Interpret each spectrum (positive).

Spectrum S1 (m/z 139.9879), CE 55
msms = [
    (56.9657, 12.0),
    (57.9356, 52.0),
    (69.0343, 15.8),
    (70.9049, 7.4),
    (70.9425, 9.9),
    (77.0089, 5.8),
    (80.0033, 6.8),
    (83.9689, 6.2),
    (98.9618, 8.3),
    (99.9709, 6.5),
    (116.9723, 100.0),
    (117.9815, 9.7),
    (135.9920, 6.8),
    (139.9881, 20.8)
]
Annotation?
Reads as inorganic or metal-containing ion. Observed at 606 s.

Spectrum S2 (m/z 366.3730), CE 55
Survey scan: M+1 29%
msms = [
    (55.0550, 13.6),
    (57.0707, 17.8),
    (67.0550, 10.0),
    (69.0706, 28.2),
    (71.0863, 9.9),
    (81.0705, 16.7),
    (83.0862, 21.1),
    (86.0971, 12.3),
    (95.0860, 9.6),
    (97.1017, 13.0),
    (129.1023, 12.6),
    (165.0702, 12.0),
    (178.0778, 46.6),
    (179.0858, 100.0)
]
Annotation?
Main product ions: 83.0862 C6H11+, 69.0706 C5H9+, 57.0707 C4H9+. The ion is C24H48NO+. Observed at 606 s.

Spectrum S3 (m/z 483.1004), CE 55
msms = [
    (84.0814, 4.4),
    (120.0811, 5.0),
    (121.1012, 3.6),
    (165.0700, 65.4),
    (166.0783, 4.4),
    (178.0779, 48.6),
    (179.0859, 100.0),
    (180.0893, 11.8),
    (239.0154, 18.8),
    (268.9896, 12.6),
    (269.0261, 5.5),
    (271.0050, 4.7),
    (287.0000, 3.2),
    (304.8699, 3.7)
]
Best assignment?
By mass alone: 120.0811 C8H10N+. Observed at 607 s.

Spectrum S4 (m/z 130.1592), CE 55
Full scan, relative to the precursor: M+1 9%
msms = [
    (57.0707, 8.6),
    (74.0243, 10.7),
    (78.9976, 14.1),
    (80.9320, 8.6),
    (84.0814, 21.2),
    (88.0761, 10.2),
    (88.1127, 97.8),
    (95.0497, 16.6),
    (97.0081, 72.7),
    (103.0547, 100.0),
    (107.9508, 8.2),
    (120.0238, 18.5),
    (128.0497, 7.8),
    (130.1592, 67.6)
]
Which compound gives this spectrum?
Losses from the precursor: C3H6 to 88.1127. Best ion formula, uncertain: C8H20N+. Observed at 607 s.

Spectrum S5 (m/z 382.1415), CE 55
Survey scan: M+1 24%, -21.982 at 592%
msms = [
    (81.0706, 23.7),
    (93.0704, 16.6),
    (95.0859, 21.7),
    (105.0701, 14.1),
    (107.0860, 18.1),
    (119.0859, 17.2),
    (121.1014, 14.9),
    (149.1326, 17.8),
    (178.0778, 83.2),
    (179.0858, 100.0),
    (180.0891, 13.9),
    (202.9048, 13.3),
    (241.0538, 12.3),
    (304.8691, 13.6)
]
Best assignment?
Likely formula C23H21NO3 ([M+Na]+, ion C23H21NNaO3+). Class: Fluorenes. Another ion of the same compound would help confirm this. Observed at 607 s.

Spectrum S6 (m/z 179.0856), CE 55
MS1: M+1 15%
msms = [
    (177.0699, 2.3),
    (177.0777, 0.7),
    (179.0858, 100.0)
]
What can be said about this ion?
The ion is C14H11+. Observed at 607 s.

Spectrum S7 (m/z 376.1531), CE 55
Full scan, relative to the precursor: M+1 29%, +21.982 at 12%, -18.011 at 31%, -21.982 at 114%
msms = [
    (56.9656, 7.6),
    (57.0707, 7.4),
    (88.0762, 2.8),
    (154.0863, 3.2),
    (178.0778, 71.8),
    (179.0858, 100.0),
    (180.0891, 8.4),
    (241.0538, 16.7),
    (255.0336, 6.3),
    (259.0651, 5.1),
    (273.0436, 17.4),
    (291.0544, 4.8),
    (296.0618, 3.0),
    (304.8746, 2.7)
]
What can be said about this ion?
Best ion formula, uncertain: C21H23NNaO4+. Another ion of the same compound would help confirm this. Observed at 608 s.

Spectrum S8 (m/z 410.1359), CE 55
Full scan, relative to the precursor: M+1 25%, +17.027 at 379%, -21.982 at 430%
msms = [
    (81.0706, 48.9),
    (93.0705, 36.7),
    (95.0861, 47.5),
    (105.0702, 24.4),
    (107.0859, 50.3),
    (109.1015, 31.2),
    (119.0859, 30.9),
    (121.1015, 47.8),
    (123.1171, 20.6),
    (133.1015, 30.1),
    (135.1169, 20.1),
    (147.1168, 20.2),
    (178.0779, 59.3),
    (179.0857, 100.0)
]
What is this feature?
[M+Na]+ of C24H21NO4; best candidate, uncertain: Fmoc-phenylalanine, O=C(NC(Cc1ccccc1)C(=O)O)OCC1c2ccccc2-c2ccccc21. Another ion of the same compound would help confirm this. Observed at 609 s.

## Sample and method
Source: Bacteroides thetaiotaomicron
Mass spectrometer: Thermo Q-Exactive HF
Preparation in this study: Microbial cells quenched; polyamines Fmoc-derivatized and run on C18 LC-HRMS (positive); polar extracts (MTBE/water) run on ZIC-pHILIC, Q-Exactive HF, 24 h 13C-inulin incubation.
Strain: ATCC 29148
Method: Fmoc-derivatization-LC-HRMS
Material: microbial cells
Treatment: 13C-labelled inulin tracer
Time: 24 h
Project: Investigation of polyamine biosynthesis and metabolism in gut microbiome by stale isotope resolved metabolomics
